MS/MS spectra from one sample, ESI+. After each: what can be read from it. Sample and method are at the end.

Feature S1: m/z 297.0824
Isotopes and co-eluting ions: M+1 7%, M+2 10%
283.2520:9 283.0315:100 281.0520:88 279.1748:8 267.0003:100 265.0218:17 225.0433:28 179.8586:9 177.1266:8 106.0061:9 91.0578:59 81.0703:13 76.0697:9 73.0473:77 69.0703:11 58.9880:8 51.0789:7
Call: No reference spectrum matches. Formula: undetermined. Small ions: 81.0703 C6H9+, 69.0703 C5H9+. tR 0.0 min. Collision energy 35.

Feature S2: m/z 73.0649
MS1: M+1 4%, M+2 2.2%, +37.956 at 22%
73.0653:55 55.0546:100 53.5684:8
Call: Ion formula C4H9O+; adduct and structure open. A better scan would help confirm this. tR 0.1 min. Collision energy 35.
Peaks:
- 73.0653: C4H9O+ precursor
- 55.0546: C4H7+ (H2O lost)
Chance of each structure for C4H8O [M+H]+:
- 2-methylpropanal, CC(C)C=O: 0.10
- Butanone, CCC(C)=O: 0.05
- other: 0.85

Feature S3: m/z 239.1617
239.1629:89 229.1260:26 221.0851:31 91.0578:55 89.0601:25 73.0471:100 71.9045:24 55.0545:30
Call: Likely siloxane background ion. A better scan would help confirm this. The spectrum may be mixed. tR 0.1 min. Collision energy 35.

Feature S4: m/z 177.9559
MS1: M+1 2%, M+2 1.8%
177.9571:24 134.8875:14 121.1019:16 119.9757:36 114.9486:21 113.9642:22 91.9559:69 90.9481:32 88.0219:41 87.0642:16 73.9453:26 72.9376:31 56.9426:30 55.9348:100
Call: Likely inorganic or metal-containing ion. tR 0.1 min. Collision energy 35.

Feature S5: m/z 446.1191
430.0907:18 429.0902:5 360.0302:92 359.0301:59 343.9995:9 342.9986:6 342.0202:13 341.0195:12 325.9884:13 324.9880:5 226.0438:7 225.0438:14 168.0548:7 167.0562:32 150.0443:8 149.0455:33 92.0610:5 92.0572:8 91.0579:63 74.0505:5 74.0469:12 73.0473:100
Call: Likely siloxane background ion. tR 0.0 min. Collision energy 35.

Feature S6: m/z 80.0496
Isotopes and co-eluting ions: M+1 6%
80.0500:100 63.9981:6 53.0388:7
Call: Ion formula probably C5H6N+. tR 0.1 min. Collision energy 35.
Peaks:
- 80.0500: C5H6N+ precursor
- 53.0388: C4H5+ (HCN lost)

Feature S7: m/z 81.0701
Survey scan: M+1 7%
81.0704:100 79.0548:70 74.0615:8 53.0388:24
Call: Ion formula probably C6H9+. tR 0.0 min. Collision energy 35.

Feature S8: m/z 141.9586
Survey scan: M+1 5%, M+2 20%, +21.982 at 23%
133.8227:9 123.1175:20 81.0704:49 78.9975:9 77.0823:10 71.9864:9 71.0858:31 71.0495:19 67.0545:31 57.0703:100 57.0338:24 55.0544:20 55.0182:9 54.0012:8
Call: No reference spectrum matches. Formula: undetermined. tR 0.1 min. Collision energy 35.

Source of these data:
Source: Vibrio cholerae
Instrument: Thermo Fusion Orbitrap
Study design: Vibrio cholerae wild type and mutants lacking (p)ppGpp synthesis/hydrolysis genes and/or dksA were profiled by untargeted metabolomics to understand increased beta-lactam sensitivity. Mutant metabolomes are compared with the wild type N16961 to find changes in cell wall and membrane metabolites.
Run details: material: bacterial cells; method: rp pos; genotype: wild type; strain: N16961 background; sample source: Bacterial origin
Project: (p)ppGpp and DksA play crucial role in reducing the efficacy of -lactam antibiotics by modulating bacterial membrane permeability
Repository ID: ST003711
